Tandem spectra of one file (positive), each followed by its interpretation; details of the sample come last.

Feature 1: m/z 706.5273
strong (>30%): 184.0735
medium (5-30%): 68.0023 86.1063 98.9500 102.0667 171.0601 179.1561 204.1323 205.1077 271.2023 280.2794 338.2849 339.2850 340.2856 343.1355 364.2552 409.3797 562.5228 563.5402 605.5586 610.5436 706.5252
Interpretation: Unassigned. Retention time: 12.0 min.

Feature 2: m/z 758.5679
strong (>30%): 184.0753 [C12H10NO+]
medium (5-30%): 97.1002 [C7H13+] 98.1057 111.0884 119.0863 [C9H11+] 121.1014 [C9H13+] 133.1012 [C10H13+] 185.0748 283.2529 290.2509 297.2829 326.2634 339.2920 [C24H37N+•] 363.2881 [C23H39O3+] 364.2997 [C26H38N+] 364.3736 367.3164 404.3525 [C26H46NO2+] 453.2164 479.3197 615.5426 758.5729 [C42H81NO8P+ (precursor)]
Interpretation: Probably PC 34:2, C42H80NO8P, as [M+H]+. Retention time: 13.1 min.

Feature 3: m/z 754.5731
strong (>30%): 184.0737 [C5H15NO4P+] 363.2903 [C23H39O3+]
medium (5-30%): 93.0705 [C7H9+] 97.0661 115.0750 [C6H11O2+] 120.9686 [C2H2O4P+] 122.1119 135.1292 164.0101 [C4H7NO4P+] 165.0511 166.1050 175.1428 181.1601 297.2485 337.2697 339.2924 [C24H37N+•] 340.2980 363.3723 418.3092 [C22H45NO4P+] 611.5604 709.5198 [C41H74O7P+ (loss of C2H7N)] 751.5524
Interpretation: Ion formula probably C43H81NO7P+. Retention time: 13.1 min.

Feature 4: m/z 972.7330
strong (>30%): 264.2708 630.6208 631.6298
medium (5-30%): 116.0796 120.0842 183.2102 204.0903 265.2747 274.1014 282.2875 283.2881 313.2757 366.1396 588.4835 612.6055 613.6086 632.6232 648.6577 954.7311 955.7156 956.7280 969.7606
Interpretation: Ion formula C54H102NO13+; adduct and structure open. A better scan would help confirm this. Retention time: 13.3 min.

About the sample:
Species named by the depositors: Pseudomonas aeruginosa group
Instrument: maXis
Study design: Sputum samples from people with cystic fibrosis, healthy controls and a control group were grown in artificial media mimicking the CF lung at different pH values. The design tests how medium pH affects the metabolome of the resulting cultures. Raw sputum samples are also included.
Material: sputum (uncultured)
Health: cystic fibrosis
Project: WinCF pH Experiments
Accession: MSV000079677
